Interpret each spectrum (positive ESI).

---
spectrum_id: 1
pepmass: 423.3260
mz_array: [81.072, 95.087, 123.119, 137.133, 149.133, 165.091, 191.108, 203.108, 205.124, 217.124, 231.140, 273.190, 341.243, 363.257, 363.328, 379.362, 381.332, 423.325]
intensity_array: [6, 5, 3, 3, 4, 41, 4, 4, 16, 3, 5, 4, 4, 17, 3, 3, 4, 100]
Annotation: Ion formula probably C29H43O2+. This spectrum alone may not be enough to confirm it. Retention 4.0 min.

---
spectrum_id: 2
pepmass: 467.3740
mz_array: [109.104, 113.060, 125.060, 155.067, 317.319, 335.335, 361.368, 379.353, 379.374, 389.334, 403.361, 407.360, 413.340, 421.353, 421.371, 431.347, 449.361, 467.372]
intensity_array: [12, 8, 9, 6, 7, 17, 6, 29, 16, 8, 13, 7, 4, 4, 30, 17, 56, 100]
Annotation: Ion formula probably C28H51O5+. A better scan would help confirm this. Retention 3.9 min.

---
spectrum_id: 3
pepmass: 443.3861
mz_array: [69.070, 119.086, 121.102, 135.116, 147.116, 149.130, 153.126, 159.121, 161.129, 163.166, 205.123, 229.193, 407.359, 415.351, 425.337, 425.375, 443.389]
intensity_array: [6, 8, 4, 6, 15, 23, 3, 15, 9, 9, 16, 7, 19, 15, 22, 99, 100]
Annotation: Fragments with one fitting formula: 147.116 C11H15+, 119.086 C9H11+, 69.070 C5H9+. Retention 4.1 min.

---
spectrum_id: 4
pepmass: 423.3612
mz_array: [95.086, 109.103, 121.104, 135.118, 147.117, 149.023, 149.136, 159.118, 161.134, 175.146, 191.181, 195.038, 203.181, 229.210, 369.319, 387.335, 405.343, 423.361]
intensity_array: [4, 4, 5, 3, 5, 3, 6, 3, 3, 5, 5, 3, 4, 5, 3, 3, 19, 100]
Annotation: Fragments with one fitting formula: 159.118 C12H15+, 147.117 C11H15+, 135.118 C10H15+, 95.086 C7H11+. Retention 3.8 min.

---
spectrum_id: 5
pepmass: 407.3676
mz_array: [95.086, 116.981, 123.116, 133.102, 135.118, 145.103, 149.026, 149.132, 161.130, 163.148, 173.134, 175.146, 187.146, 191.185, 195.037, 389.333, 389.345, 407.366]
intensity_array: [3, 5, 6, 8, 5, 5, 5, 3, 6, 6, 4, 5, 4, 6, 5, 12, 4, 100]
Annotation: Ion formula probably C30H47+. A better scan would help confirm this. Retention 4.1 min.

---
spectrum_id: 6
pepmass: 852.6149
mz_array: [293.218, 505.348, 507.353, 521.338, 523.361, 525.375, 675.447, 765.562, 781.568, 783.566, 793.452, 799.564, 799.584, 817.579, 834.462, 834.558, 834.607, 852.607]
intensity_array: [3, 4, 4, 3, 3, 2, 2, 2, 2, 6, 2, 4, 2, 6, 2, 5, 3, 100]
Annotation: Precursor loses H2O to 834.607, H2O + NH3 to 817.579. Retention 3.8 min.

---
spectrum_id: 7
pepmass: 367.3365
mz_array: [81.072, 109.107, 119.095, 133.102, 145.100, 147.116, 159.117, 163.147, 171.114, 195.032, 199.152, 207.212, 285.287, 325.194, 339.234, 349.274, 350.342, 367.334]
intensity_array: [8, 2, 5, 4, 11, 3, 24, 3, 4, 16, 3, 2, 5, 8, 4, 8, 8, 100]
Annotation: Fragments with one fitting formula: 159.117 C12H15+, 147.116 C11H15+, 133.102 C10H13+. Retention 3.7 min.

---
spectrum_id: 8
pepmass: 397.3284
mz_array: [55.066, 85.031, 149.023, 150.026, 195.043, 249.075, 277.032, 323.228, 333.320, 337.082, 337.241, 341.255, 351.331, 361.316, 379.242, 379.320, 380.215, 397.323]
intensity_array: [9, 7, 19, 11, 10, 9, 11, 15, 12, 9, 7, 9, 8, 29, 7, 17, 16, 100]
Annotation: Precursor loses H2O to 379.320. Retention 3.7 min.

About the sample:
Study organism: Homo sapiens/Rattus norvegicus
Method: QTOF positive mode
Data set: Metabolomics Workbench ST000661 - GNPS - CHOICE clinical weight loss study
